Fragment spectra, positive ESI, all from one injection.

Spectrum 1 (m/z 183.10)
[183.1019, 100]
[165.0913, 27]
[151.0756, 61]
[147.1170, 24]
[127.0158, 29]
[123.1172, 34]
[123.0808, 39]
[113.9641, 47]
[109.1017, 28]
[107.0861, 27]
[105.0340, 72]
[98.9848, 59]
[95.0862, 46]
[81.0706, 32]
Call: Low-mass fragments fit 123.1172 C9H15+, 123.0808 C8H11O+. Formula: undetermined. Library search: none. Retention 30.8 min.

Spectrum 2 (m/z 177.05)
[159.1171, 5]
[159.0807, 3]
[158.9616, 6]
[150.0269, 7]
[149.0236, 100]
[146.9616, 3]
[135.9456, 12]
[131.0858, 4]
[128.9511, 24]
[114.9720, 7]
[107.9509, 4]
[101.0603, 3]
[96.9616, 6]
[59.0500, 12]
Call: Formula: undetermined. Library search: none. Retention 30.8 min.

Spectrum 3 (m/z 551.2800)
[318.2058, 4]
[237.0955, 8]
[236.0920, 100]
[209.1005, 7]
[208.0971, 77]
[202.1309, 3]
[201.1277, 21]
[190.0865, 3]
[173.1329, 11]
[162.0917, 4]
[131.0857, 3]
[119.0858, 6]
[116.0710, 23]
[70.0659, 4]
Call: Low-mass fragments fit 173.1329 C13H17+, 119.0858 C9H11+, 116.0710 C5H10NO2+. Formula: undetermined. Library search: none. Retention 30.8 min.

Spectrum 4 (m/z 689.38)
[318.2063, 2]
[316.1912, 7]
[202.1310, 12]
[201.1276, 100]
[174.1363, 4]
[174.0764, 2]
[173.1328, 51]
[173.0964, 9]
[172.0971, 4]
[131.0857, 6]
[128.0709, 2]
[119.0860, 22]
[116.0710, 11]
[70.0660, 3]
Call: Low-mass fragments fit 173.1328 C13H17+, 131.0857 C10H11+, 119.0860 C9H11+, 116.0710 C5H10NO2+. Formula: undetermined. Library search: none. Retention 30.8 min.

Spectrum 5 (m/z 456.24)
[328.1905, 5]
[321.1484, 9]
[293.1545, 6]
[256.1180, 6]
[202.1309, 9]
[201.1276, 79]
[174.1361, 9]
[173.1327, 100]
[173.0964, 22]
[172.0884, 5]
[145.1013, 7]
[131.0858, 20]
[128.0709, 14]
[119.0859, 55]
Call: Low-mass fragments fit 173.1327 C13H17+, 145.1013 C11H13+, 131.0858 C10H11+, 119.0859 C9H11+. Formula: undetermined. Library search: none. Retention 30.8 min.

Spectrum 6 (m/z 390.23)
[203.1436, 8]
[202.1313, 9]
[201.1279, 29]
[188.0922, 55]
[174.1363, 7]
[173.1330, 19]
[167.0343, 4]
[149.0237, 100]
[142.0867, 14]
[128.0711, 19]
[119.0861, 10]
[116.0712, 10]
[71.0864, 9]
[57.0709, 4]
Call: Low-mass fragments fit 173.1330 C13H17+, 142.0867 C7H12NO2+, 128.0711 C6H10NO2+, 119.0861 C9H11+, 116.0712 C5H10NO2+, 71.0864 C5H11+. Formula: undetermined. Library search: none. Retention 30.8 min.

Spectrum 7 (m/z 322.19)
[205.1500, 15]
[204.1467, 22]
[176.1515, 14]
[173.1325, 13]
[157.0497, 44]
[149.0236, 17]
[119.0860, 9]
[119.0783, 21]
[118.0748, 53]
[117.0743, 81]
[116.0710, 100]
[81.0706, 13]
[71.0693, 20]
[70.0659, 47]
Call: Low-mass fragments fit 173.1325 C13H17+, 119.0860 C9H11+, 116.0710 C5H10NO2+, 81.0706 C6H9+, 70.0659 C4H8N+. Often a marker: 70.0659 (proline immonium); isomers are possible. Formula: undetermined. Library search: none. Retention 30.8 min.

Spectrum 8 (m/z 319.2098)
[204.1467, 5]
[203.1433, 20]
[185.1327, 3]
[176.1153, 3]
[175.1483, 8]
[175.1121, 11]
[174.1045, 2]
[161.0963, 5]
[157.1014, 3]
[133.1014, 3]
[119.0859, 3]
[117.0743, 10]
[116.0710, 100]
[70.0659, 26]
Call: Low-mass fragments fit 116.0710 C5H10NO2+, 70.0659 C4H8N+. Often a marker: 70.0659 (proline immonium); isomers are possible. Formula: undetermined. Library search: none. Retention 30.9 min.

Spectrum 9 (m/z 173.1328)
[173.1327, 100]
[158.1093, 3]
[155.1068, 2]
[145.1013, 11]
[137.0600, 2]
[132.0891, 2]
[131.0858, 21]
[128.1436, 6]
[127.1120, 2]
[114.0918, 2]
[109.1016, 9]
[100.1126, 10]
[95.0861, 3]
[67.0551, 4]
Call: Low-mass fragments fit 145.1013 C11H13+, 131.0858 C10H11+, 95.0861 C7H11+, 67.0551 C5H7+. Formula: undetermined. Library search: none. Retention 30.9 min.

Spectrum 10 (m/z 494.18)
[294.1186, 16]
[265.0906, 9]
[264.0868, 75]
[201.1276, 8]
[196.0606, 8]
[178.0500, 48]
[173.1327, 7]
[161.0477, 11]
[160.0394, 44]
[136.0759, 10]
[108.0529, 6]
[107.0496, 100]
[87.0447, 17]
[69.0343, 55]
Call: Low-mass fragments fit 173.1327 C13H17+, 107.0496 C7H7O+, 87.0447 C4H7O2+, 69.0343 C4H5O+. Formula: undetermined. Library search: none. Retention 30.9 min.

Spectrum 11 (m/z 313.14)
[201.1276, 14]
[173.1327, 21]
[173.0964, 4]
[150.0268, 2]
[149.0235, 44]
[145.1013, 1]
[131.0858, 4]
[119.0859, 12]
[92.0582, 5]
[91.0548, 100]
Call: Low-mass fragments fit 173.1327 C13H17+, 119.0859 C9H11+, 91.0548 C7H7+. Often a marker: 91.0548 (benzyl or tropylium); isomers are possible. Formula: undetermined. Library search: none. Retention 30.9 min.

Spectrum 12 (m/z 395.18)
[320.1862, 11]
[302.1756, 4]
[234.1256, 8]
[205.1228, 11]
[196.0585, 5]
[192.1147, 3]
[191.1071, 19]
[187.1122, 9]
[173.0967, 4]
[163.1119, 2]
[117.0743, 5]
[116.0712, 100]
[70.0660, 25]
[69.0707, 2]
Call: Low-mass fragments fit 116.0712 C5H10NO2+, 70.0660 C4H8N+. Often a marker: 70.0660 (proline immonium); isomers are possible. Formula: undetermined. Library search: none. Retention 30.9 min.

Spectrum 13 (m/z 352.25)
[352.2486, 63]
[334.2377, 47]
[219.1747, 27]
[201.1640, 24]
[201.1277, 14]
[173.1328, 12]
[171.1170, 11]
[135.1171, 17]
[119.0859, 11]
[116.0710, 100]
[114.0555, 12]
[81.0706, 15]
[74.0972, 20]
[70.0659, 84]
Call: Low-mass fragments fit 173.1328 C13H17+, 119.0859 C9H11+, 116.0710 C5H10NO2+, 114.0555 C5H8NO2+, 81.0706 C6H9+, 74.0972 C4H12N+, 70.0659 C4H8N+. Often a marker: 70.0659 (proline immonium); isomers are possible. Formula: undetermined. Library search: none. Retention 30.9 min.

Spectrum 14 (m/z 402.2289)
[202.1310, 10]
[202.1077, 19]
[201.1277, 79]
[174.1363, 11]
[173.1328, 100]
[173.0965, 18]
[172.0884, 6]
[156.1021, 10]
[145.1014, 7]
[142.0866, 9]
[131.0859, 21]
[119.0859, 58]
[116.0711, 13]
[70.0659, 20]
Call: Low-mass fragments fit 173.1328 C13H17+, 145.1014 C11H13+, 131.0859 C10H11+, 119.0859 C9H11+, 116.0711 C5H10NO2+, 70.0659 C4H8N+. Often a marker: 70.0659 (proline immonium); isomers are possible. Formula: undetermined. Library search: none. Retention 30.9 min.

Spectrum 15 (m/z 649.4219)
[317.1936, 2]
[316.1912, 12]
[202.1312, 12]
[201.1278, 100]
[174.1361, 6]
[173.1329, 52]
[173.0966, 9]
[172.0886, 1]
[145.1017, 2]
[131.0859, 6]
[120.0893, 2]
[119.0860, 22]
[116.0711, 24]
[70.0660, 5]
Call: Low-mass fragments fit 173.1329 C13H17+, 131.0859 C10H11+, 119.0860 C9H11+, 116.0711 C5H10NO2+, 70.0660 C4H8N+. Formula: undetermined. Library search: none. Retention 30.9 min.

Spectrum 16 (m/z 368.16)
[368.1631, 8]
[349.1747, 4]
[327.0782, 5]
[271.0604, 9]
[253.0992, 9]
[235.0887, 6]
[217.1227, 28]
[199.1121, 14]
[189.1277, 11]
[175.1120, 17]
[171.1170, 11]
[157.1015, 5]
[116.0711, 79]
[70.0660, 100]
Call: Low-mass fragments fit 171.1170 C13H15+, 157.1015 C12H13+, 116.0711 C5H10NO2+, 70.0660 C4H8N+. Often a marker: 70.0660 (proline immonium); isomers are possible. Formula: undetermined. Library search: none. Retention 30.9 min.

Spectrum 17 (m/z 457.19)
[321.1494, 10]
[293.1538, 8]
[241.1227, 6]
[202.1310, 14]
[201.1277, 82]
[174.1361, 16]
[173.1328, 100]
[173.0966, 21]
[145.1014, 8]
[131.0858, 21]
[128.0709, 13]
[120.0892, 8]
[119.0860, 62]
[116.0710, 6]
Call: Low-mass fragments fit 173.1328 C13H17+, 145.1014 C11H13+, 131.0858 C10H11+, 119.0860 C9H11+, 116.0710 C5H10NO2+. Formula: undetermined. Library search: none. Retention 30.9 min.

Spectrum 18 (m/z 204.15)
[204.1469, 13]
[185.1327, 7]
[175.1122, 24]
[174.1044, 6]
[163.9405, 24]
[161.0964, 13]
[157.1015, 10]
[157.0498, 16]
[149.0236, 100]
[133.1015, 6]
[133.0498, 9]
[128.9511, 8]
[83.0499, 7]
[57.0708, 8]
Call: Low-mass fragments fit 157.1015 C12H13+, 133.1015 C10H13+, 57.0708 C4H9+. Formula: undetermined. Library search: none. Retention 30.9 min.

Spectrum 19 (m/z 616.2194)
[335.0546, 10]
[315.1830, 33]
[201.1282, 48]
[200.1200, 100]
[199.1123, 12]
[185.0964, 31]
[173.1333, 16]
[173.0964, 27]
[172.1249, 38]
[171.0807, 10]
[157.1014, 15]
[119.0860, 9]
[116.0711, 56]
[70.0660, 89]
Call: Low-mass fragments fit 173.1333 C13H17+, 157.1014 C12H13+, 119.0860 C9H11+, 116.0711 C5H10NO2+, 70.0660 C4H8N+. Often a marker: 70.0660 (proline immonium); isomers are possible. Formula: undetermined. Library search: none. Retention 30.9 min.

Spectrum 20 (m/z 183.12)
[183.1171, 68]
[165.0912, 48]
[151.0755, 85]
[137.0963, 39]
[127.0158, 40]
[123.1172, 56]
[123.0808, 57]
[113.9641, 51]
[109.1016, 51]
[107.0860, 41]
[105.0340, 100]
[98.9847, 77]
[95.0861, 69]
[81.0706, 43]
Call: Low-mass fragments fit 123.1172 C9H15+, 109.1016 C8H13+, 107.0860 C8H11+, 95.0861 C7H11+, 81.0706 C6H9+. Formula: undetermined. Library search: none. Retention 30.9 min.

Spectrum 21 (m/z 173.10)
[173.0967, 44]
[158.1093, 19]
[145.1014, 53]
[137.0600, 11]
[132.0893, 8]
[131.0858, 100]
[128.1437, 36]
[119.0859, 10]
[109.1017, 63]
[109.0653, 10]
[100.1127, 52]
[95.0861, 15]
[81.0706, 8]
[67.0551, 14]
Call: Low-mass fragments fit 109.1017 C8H13+, 100.1127 C6H14N+, 95.0861 C7H11+, 81.0706 C6H9+, 67.0551 C5H7+. Formula: undetermined. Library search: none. Retention 30.9 min.

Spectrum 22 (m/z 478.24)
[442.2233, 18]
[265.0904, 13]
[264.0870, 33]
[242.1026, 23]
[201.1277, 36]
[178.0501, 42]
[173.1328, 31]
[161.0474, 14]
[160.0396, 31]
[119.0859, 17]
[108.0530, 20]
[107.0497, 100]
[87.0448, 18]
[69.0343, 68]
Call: Low-mass fragments fit 173.1328 C13H17+, 119.0859 C9H11+, 107.0497 C7H7O+, 87.0448 C4H7O2+, 69.0343 C4H5O+. Formula: undetermined. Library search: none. Retention 31.0 min.

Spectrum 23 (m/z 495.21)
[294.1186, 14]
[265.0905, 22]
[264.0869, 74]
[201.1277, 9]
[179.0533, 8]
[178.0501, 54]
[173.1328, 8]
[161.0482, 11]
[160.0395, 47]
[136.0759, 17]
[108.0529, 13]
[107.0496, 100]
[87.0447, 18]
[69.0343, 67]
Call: Low-mass fragments fit 173.1328 C13H17+, 107.0496 C7H7O+, 87.0447 C4H7O2+, 69.0343 C4H5O+. Formula: undetermined. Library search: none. Retention 31.0 min.

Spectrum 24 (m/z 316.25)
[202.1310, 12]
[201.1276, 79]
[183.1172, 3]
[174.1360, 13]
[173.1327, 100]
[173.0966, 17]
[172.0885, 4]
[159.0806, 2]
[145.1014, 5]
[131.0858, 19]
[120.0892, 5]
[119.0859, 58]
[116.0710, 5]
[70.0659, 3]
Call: Low-mass fragments fit 116.0710 C5H10NO2+. Formula: undetermined. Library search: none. Retention 31.0 min.

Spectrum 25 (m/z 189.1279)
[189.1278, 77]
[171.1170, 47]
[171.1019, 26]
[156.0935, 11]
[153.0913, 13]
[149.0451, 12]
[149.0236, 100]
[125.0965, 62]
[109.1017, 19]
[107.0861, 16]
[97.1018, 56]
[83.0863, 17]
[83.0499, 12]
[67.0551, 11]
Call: Low-mass fragments fit 171.1170 C13H15+, 109.1017 C8H13+, 107.0861 C8H11+, 97.1018 C7H13+, 83.0863 C6H11+, 83.0499 C5H7O+, 67.0551 C5H7+. Formula: undetermined. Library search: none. Retention 31.0 min.

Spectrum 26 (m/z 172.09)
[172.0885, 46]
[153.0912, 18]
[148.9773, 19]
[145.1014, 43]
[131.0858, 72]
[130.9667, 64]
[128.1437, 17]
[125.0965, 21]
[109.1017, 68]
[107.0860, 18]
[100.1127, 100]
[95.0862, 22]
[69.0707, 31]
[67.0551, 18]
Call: Low-mass fragments fit 131.0858 C10H11+, 109.1017 C8H13+, 107.0860 C8H11+, 95.0862 C7H11+, 69.0707 C5H9+, 67.0551 C5H7+. Formula: undetermined. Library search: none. Retention 31.0 min.

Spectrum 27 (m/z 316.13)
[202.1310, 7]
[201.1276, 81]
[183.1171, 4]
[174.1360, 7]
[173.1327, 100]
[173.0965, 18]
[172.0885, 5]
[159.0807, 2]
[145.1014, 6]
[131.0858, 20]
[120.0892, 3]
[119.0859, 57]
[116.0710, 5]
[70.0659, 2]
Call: Low-mass fragments fit 173.1327 C13H17+, 145.1014 C11H13+, 131.0858 C10H11+, 119.0859 C9H11+. Formula: undetermined. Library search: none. Retention 31.0 min.

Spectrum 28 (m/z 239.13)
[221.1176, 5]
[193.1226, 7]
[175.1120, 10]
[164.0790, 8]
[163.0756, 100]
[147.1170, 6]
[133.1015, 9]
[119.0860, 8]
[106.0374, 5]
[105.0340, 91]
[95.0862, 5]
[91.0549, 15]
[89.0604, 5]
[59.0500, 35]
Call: Low-mass fragments fit 147.1170 C11H15+, 133.1015 C10H13+, 119.0860 C9H11+, 95.0862 C7H11+, 91.0549 C7H7+, 89.0604 C4H9O2+, 59.0500 C3H7O+. Often a marker: 91.0549 (benzyl or tropylium); isomers are possible. Formula: undetermined. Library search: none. Retention 31.0 min.

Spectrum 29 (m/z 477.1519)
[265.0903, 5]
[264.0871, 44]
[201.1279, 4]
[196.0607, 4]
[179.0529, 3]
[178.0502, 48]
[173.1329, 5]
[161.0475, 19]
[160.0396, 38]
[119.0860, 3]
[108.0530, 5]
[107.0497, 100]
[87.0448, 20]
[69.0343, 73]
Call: Low-mass fragments fit 173.1329 C13H17+, 107.0497 C7H7O+, 87.0448 C4H7O2+, 69.0343 C4H5O+. Formula: undetermined. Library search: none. Retention 31.0 min.

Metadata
Source: Aspergillus aculeatus
Acquired on: Q Exactive
Dataset: FAC-MS A terreus
